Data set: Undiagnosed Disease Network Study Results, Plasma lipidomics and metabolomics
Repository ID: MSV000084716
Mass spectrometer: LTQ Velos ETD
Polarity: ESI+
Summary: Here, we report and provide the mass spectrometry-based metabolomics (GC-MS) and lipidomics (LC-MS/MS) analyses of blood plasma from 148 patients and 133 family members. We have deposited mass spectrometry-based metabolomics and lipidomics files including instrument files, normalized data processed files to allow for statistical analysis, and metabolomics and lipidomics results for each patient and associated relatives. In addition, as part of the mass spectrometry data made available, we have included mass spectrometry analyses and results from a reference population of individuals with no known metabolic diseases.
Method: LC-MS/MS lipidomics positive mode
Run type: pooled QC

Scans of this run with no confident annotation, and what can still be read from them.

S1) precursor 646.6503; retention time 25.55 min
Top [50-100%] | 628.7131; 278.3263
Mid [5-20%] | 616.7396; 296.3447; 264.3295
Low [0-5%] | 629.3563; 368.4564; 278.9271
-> The ion is C43H84NO2+. A better scan would help confirm this. Some main peaks are unassigned, so the spectrum may be mixed.

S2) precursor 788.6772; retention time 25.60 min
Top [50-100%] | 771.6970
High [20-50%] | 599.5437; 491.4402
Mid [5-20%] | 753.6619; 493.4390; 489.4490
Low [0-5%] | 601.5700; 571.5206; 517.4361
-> Tentative composition C49H90NO6+. Some main peaks are unassigned, so the spectrum may be mixed.

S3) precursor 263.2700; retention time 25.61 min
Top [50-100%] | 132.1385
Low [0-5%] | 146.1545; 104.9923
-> Tentative composition C14H35N2O2+. Confidence 0.74.

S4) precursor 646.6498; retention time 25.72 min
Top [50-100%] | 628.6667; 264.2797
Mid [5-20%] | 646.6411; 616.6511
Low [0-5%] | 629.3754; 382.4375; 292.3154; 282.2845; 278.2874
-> Tentative composition C43H84NO2+. A better scan would help confirm this. Some main peaks are unassigned, so the spectrum may be mixed.

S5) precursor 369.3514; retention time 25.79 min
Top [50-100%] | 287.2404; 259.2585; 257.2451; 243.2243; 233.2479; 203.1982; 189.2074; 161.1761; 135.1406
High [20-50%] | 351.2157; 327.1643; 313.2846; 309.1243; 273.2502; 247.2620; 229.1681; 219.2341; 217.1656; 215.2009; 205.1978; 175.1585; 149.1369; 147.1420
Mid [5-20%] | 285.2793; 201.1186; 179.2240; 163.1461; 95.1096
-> Tentative composition C27H45+. A better scan would help confirm this. Some main peaks are unassigned, so the spectrum may be mixed.

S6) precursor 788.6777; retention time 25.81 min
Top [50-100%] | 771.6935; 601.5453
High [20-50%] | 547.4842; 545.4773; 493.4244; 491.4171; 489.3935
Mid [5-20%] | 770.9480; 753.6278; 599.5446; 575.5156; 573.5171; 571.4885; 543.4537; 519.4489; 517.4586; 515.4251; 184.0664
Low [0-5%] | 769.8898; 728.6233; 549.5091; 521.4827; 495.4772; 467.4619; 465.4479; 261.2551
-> Peaks explained: 545.4773 C32H65O6+, 493.4244 C31H57O4+, 489.3935 C31H53O4+, 467.4619 C34H59+. Tentative composition C49H90NO6+. Confidence 0.76.

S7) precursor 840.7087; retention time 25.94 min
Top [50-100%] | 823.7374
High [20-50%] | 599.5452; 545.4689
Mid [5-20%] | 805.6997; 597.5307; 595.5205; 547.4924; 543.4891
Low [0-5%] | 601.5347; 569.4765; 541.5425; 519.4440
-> Tentative composition C53H94NO6+.

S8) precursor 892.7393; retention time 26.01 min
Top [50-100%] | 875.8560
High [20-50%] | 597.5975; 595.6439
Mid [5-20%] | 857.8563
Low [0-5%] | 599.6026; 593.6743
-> Tentative composition C57H98NO6+. Some main peaks are unassigned, so the spectrum may be mixed.

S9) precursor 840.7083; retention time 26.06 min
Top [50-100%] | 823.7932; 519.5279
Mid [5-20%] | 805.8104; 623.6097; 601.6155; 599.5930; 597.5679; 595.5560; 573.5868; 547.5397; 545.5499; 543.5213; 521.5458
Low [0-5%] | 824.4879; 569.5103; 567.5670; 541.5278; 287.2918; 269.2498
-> The ion is C53H94NO6+. A better scan would help confirm this. Some main peaks are unassigned, so the spectrum may be mixed.

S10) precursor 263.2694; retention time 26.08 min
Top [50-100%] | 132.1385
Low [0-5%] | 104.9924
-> Tentative composition C14H35N2O2+. Confidence 0.74.

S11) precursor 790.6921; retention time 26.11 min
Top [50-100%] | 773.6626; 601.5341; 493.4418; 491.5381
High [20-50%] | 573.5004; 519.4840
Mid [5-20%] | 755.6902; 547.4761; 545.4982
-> Tentative composition C49H92NO6+.

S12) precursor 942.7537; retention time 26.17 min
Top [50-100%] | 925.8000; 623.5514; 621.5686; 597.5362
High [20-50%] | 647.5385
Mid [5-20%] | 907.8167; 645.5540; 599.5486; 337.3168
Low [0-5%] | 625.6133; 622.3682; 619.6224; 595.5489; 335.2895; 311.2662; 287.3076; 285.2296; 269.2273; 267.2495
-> Main product ions: 647.5385 C44H71O3+, 625.6133 C40H81O4+. The ion is C61H100NO6+. Confidence 0.91.

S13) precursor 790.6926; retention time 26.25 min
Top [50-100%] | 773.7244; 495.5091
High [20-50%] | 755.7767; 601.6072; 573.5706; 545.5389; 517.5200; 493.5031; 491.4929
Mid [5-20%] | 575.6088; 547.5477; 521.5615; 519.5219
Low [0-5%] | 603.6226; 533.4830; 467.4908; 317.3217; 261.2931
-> The ion is C49H92NO6+. A better scan would help confirm this.

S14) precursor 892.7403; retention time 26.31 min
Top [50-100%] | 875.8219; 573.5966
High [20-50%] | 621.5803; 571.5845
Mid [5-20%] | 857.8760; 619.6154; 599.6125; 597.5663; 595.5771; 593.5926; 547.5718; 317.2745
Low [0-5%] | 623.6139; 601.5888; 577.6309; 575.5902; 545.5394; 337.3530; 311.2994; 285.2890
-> Tentative composition C57H98NO6+. Confidence 0.80.

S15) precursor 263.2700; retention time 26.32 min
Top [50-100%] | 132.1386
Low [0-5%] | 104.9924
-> Tentative composition C14H35N2O2+. Confidence 0.74.
